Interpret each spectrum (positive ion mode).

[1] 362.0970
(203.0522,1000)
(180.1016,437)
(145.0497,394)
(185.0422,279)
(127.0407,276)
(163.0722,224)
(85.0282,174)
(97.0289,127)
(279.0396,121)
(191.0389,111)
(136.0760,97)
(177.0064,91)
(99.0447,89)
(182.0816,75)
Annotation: Fragments with one fitting formula: 136.0760 C8H10NO+, 99.0447 C5H7O2+, 97.0289 C5H5O2+, 85.0282 C4H5O2+. Retention 27 s.

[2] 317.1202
(317.1209,1000) C12H22NaO8+ precursor
(203.0532,178) C6H12NaO6+
(140.0676,100)
(227.0884,82) C9H16NaO5+ (C3H6O3 lost)
(149.0603,79) C9H9O2+
(299.1117,69)
(105.0340,38) C7H5O+
(118.0841,36)
(84.9593,34)
(189.0366,32) C5H10NaO6+
(171.0343,29)
(155.0685,28) C6H12NaO3+
(257.1037,27)
(187.0342,25)
Annotation: Tentative composition C12H22NaO8+. This spectrum alone may not be enough to confirm it. Estimated probability 0.68. Retention 28 s.

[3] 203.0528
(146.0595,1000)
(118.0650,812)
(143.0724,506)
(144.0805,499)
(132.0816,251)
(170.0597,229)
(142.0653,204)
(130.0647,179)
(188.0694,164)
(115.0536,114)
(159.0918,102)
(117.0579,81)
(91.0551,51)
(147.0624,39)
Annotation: Fragments with one fitting formula: 142.0653 C10H8N+, 115.0536 C9H7+, 91.0551 C7H7+. Retention 54 s.

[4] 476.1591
(161.0596,1000) C10H9O2+
(193.0858,485) C11H13O3+
(133.0643,185) C9H9O+
(162.0633,125)
(194.0908,52)
(105.0694,51) C8H9+
(134.0672,27)
Annotation: Tentative composition C20H30NO10S+. Estimated probability 0.69. Retention 106 s.

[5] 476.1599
(161.0595,1000) C10H9O2+
(133.0629,255)
(193.0867,215) C11H13O3+
(162.0638,88)
(105.0710,68)
(146.0274,60)
(311.0544,52) C17H11O6+
(158.0275,46) C6H8NO2S+
Annotation: Tentative composition C20H30NO10S+. Estimated probability 0.69. Retention 191 s.

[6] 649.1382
(649.1378,1000) C27H30NaO17+ precursor
(331.0990,435) C12H20NaO9+
(411.0225,68)
(332.1018,63)
(319.0403,50)
(393.0146,47) C9H13O17+
(341.0269,41)
(492.0688,39)
(342.0595,38)
(85.0307,24)
(593.0807,24)
Annotation: [M+Na]+ of C27H30O17; probably myricetin-3-rutinoside, CC1OC(OCC2OC(Oc3c(-c4cc(O)c(O)c(O)c4)oc4cc(O)cc(O)c4c3=O)C(O)C(O)C2O)C(O)C(O)C1O or a near isomer. Estimated probability 0.82. Retention 213 s.
Structure candidates for C27H30O17 [M+Na]+, most likely first: myricetin-3-rutinoside, CC1OC(OCC2OC(Oc3c(-c4cc(O)c(O)c(O)c4)oc4cc(O)cc(O)c4c3=O)C(O)C(O)C2O)C(O)C(O)C1O 16%; other 84%

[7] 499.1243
(161.0596,1000) C10H9O2+
(215.0679,415) C11H12NaO3+
(499.1232,348) C20H28NaO11S+ precursor
(193.0860,288) C11H13O3+
(133.0645,182) C9H9O+
(179.0480,104) C13H7O+
(162.0628,89)
(184.0490,78)
(105.0692,74) C8H9+
(308.0912,64)
(162.0205,55)
(216.0696,40)
(185.0474,38)
(194.0887,33)
Annotation: Ion C20H28NaO11S+, likely [M+Na]+ of C20H28O11S; structure open. Estimated probability 0.84. Retention 215 s.
Structure candidates for C20H28O11S [M+Na]+, most likely first: COc1cc(C=CCSCC(OC2OC(CO)C(O)C(O)C2O)C(=O)O)cc(OC)c1O (in silico) 14%; other 86%

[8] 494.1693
(161.0589,1000) C10H9O2+
(193.0859,342) C11H13O3+
(133.0643,197) C9H9O+
(215.0671,177)
(162.0638,111)
(143.0605,51)
(194.0859,51)
(105.0710,40)
(325.0495,35)
(491.2174,32)
(193.0538,31)
(390.0637,25)
Annotation: Ion C20H32NO11S+, likely [M+NH4]+ of C20H28O11S; structure open. Another ion of the same compound would help confirm this. Estimated probability 0.81. Retention 216 s.

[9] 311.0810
(156.0766,1000) C6H10N3O2+
(156.0113,383) C6H6NO2S+
(108.0444,361) C6H6NO+
(311.0808,194) C12H15N4O4S+ precursor
(92.0497,186) C6H6N+
(154.0612,118) C6H8N3O2+
(245.1033,115) C12H13N4O2+ (H2O2S lost)
(155.0685,81)
(218.0227,81) C6H8N3O4S+ (C6H7N lost)
(173.0583,80)
(157.0795,65)
(230.0793,50)
(141.0528,42)
(127.0501,38)
Annotation: [M+H]+ of C12H14N4O4S, probably Sulfadimethoxine, COc1cc(NS(=O)(=O)c2ccc(N)cc2)nc(OC)n1. Likely class: Benzene and substituted derivatives. Estimated probability 0.79. Retention 264 s.
Structure candidates for C12H14N4O4S [M+H]+, most likely first: Sulfadimethoxine, COc1cc(NS(=O)(=O)c2ccc(N)cc2)nc(OC)n1 79%; sulphamoprine, COc1cc(OC)nc(NS(=O)(=O)c2ccc(N)cc2)n1 9%; Sulfadoxine, COc1ncnc(NS(=O)(=O)c2ccc(N)cc2)c1OC 5%; other 7%

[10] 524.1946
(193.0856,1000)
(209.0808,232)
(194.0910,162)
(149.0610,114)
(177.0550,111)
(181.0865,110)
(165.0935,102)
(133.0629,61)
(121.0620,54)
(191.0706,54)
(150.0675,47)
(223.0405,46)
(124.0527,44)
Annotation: Not annotated. Retention 281 s.

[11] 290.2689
(242.2475,1000) C15H32NO+ (CH4O2 lost)
(290.2686,405) C16H36NO3+ precursor
(88.0761,162) C4H10NO+
(243.2489,153)
(122.0810,74) C4H12NO3+
(118.0866,56) C5H12NO2+
(272.2576,44) C16H34NO2+ (H2O lost)
Annotation: Ion C16H36NO3+, likely [M+H]+ of C16H35NO3; structure open. Estimated probability 0.81. Retention 351 s.
Structure candidates for C16H35NO3 [M+H]+, most likely first: N,N-bis(2-hydroxyethyl)dodecan-1-amine oxide, CCCCCCCCCCCC[N+]([O-])(CCO)CCO 46%; other 54%

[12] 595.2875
(335.2572,1000) C21H35O3+
(336.2635,242)
(95.0851,109) C7H11+
(93.0684,50)
(335.2109,43)
Annotation: A weak lead: LPI 18:3, C27H47O12P, [M+H]+. Estimated probability 0.64. Retention 374 s.

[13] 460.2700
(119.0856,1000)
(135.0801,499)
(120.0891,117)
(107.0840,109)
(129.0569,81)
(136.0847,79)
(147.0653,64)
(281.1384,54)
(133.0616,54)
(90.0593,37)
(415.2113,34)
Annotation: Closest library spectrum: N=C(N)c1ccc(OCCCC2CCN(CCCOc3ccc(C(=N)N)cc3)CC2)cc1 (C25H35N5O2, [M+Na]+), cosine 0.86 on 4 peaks; too weak to name it. Fragments with one fitting formula: 119.0856 C9H11+. Retention 380 s.

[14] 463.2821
(337.2739,1000) C21H37O3+
(338.2773,236)
(127.0159,97) C2H8O4P+
(95.0863,73) C7H11+
(109.1009,72) C8H13+
(183.0403,63) C5H12O5P+
(98.9839,62) H4O4P+
(201.0491,52)
(133.1008,52) C10H13+
(81.0711,51)
(155.0113,51)
(147.1169,50) C11H15+
(123.1180,46)
(263.2365,45) C18H31O+
Annotation: [M+H]+ of C23H43O7P; a weak lead is CCCCCC=CCC=CCCCCCCCC(=O)OCC(O)COP(=O)(O)OCC or something close to it. Likely class: Glycerophospholipids. Estimated probability 0.53. Retention 451 s.
Structure candidates for C23H43O7P [M+H]+, most likely first: CCCCCC=CCC=CCCCCCCCC(=O)OCC(O)COP(=O)(O)OCC 41%; CCCCCC=CCC=CCCCCCCCC(=O)OC(CO)COP(=O)(O)OCC (in silico) 5%; other 54%

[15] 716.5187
(306.2792,1000) C20H36NO+
(307.2847,239)
(282.2782,132) C18H36NO+
(577.5227,102)
(313.2694,82)
(578.5215,43)
(575.5018,39)
Annotation: Ion C39H75NO8P+, likely [M+H]+ of C39H74NO8P; structure open. Likely class: Glycerophospholipids. Estimated probability 0.97. Retention 541 s.
Structure candidates for C39H74NO8P [M+H]+, most likely first: LNAPE 16:0/N-18:2, CCCCCC=CCC=CCCCCCCCC(=O)NCCOP(=O)(O)OCC(O)COC(=O)CCCCCCCCCCCCCCC 30%; CCCCCC=CCC=CCCCCCCCC(=O)NCCOP(=O)(O)OCC(COCCCCCCCCCCCCCC)OC(C)=O 8%; CCCCCC=CCC=CCCCCCCCC(=O)NCCOP(=O)(O)OCC(COCCCCCCCCCCC(C)C)OC(=O)CC 4%; other 58%

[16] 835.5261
(575.5039,1000) C37H67O4+
(576.5080,320)
(577.5087,121)
(239.2330,58)
(123.1165,50) C9H15+
(313.2731,40) C19H37O3+
(337.2750,35)
(184.0743,32)
(263.2399,31)
(780.5496,28)
(240.2392,21)
Annotation: A weak lead: PI 34:2, C43H79O13P, [M+H]+. Estimated probability 0.64. Retention 551 s.

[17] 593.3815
(467.3733,1000) C28H51O5+
(468.3769,241)
(109.1002,209) C8H13+
(173.1179,136) C9H17O3+
(313.2764,117)
(155.1080,113)
(229.1425,109) C12H21O4+
(183.0430,90) C12H7O2+
(239.2329,66)
(469.3699,36)
(230.1463,33)
(314.2751,32)
(421.2697,29)
Annotation: Ion C30H58O9P+, likely [M+H]+ of C30H57O9P; structure open. Estimated probability 0.83. Retention 563 s.
Structure candidates for C30H57O9P [M+H]+, most likely first: CCCCCCCCCCCCCCCC(=O)OCC(COP(=O)(O)OCC)OC(=O)CCCCCCCC=O (in silico) 20%; other 80%

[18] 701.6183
(384.3258,1000) C26H42NO+
(401.3518,453) C26H45N2O+
(665.6003,373) C44H77N2O2+ (2 H2O lost)
(699.4762,274)
(385.3282,267)
(699.9794,206)
(402.3553,162)
(666.5992,161)
(698.4680,133)
(698.9761,83)
(355.2986,57) C25H39O+
(356.3054,48)
(667.5928,38)
(386.3308,35)
Annotation: Tentative composition C44H81N2O4+. Likely class: Fatty Acyls. Estimated probability 0.67. Retention 576 s.
Structure candidates for C44H80N2O4 [M+H]+, most likely first: CCCCCCC(O)CCCCCCCCCCC(=O)NCc1cccc(CNC(=O)CCCCCCCCCCC(O)CCCCCC)c1 28%; CCCCCCC(O)CCCCCCCCCCC(=O)NCc1ccc(CNC(=O)CCCCCCCCCCC(O)CCCCCC)cc1 17%; CCCCCCCC(O)CCCCCCCCCC(=O)NCc1cccc(CNC(=O)CCCCCCCCCC(O)CCCCCCC)c1 3%; other 52%

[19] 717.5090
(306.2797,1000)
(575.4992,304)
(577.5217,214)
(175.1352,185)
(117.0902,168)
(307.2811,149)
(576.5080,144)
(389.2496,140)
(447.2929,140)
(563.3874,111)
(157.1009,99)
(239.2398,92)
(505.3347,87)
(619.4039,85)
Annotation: Fragments with one fitting formula: 157.1009 C12H13+. Retention 585 s.

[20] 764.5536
(184.0726,1000) C5H15NO4P+
(457.2367,154) C23H38O7P+
(185.0764,127)
(233.1734,105) C12H25O4+
(157.1204,98)
(137.1062,88)
(108.0841,79)
(761.5932,76)
(87.0435,65) C4H7O2+
(203.0561,62)
(459.2543,54)
(186.0711,53)
(175.1387,50)
(761.5220,48)
Annotation: Tentative composition C44H79NO7P+. A better scan would help confirm this. Estimated probability 0.60. Retention 607 s.

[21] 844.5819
(844.5811,1000) C47H84NNaO8P+ precursor
(157.1037,13)
(186.1261,13)
(679.4634,12) C37H69NaO7P+
(563.3833,12)
(737.4935,12)
(796.5496,10)
(175.1326,9) C9H19O3+
Annotation: Tentative composition C47H84NNaO8P+. Likely class: Glycerophospholipids. Another ion of the same compound would help confirm this. Estimated probability 0.89. Retention 634 s.

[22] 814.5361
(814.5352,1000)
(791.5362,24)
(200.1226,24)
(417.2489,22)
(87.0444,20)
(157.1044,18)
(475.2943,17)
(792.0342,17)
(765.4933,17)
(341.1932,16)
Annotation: Tentative composition C47H77NO8P+. A better scan would help confirm this. Retention 637 s.

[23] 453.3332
(187.0364,1000) C9H8NaO3+
(453.3355,206) C28H46NaO3+ precursor
(188.0396,131)
(205.0471,55)
Annotation: Tentative composition C28H46NaO3+. Estimated probability 0.58. Retention 638 s.
Structure candidates for C28H46O3 [M+Na]+, most likely first: Cc1c(O)cc2c(c1C=O)OC(C)(CCCC(C)CCCC(C)CCCC(C)C)CC2 11%; Cc1cc(O)c(C=O)c2c1OC(C)(CCCC(C)CCCC(C)CCCC(C)C)CC2 10%; CC(=O)c1c(O)ccc2c1OC(C)(CCCC(C)CCCC(C)CCCC(C)C)CC2 6%; CC(=O)c1cc2c(cc1O)OC(C)(CCCC(C)CCCC(C)CCCC(C)C)CC2 4%; other 69%

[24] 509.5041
(282.2791,1000) C18H36NO+
(254.2482,943) C16H32NO+
(271.2730,208) C16H35N2O+
(255.2516,192)
(281.2951,135) C18H37N2+
(283.2803,134)
(253.2607,133)
(299.3056,122) C18H39N2O+
(507.3273,122)
(300.3085,83)
(226.2179,74)
(272.2776,74)
(310.3122,68)
(509.5055,52) C32H65N2O2+ precursor
Annotation: [M+H]+ of C32H64N2O2; a weak lead is N-[2-(tetradecanoylamino)ethyl]hexadecanamide, CCCCCCCCCCCCCCCC(=O)NCCNC(=O)CCCCCCCCCCCCC or something close to it. Likely class: Fatty Acyls. Estimated probability 0.50. Retention 671 s.
Structure candidates for C32H64N2O2 [M+H]+, most likely first: N-[2-(tetradecanoylamino)ethyl]hexadecanamide, CCCCCCCCCCCCCCCC(=O)NCCNC(=O)CCCCCCCCCCCCC 50%; other 50%

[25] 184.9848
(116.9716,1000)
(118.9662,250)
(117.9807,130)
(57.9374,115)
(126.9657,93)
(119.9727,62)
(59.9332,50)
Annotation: Likely inorganic or metal-containing ion. Estimated probability 0.80. Retention 678 s.

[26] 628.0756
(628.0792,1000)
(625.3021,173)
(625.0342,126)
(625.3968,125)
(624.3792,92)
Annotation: Likely inorganic or metal-containing ion. A better scan would help confirm this. Estimated probability 0.78. Retention 681 s.

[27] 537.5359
(282.2798,1000) C18H36NO+
(299.3069,224) C18H39N2O+
(283.2826,173)
(281.2948,137) C18H37N2+
(300.3090,51)
(535.3258,44)
(537.5331,36) C34H69N2O2+ precursor
Annotation: [M+H]+ of C34H68N2O2; a weak lead is N-[2-(hexadecanoylamino)ethyl]hexadecanamide, CCCCCCCCCCCCCCCC(=O)NCCNC(=O)CCCCCCCCCCCCCCC or something close to it. Estimated probability 0.68. Retention 720 s.
Structure candidates for C34H68N2O2 [M+H]+, most likely first: N-[2-(hexadecanoylamino)ethyl]hexadecanamide, CCCCCCCCCCCCCCCC(=O)NCCNC(=O)CCCCCCCCCCCCCCC 68%; other 32%

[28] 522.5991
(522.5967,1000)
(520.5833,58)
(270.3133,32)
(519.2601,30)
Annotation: The ion is C36H76N+. Retention 758 s.

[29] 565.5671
(310.3106,1000) C20H40NO+
(282.2790,888) C18H36NO+
(299.3059,309) C18H39N2O+
(327.3372,305) C20H43N2O+
(311.3147,239)
(309.3280,174)
(283.2818,148)
(281.2943,148) C18H37N2+
(565.5655,130) C36H73N2O2+ precursor
(328.3418,126)
(300.3099,63)
(158.9613,43)
(226.9514,38)
(90.9739,30)
Annotation: [M+H]+ of C36H72N2O2; a weak lead is N-[2-(hexadecanoylamino)ethyl]octadecanamide, CCCCCCCCCCCCCCCCCC(=O)NCCNC(=O)CCCCCCCCCCCCCCC or something close to it. Estimated probability 0.63. Retention 785 s.
Structure candidates for C36H72N2O2 [M+H]+, most likely first: N-[2-(hexadecanoylamino)ethyl]octadecanamide, CCCCCCCCCCCCCCCCCC(=O)NCCNC(=O)CCCCCCCCCCCCCCC 63%; other 37%

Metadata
Source given for the study: food metagenome
Acquired on: maXis
Study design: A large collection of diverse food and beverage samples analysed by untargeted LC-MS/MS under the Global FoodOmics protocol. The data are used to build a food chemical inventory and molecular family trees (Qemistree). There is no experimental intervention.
Sample metadata: material: super ripe banana; method: dilution 10x
Data set: GFOP - subsets - Qemistree
Keywords: food, global foodomics
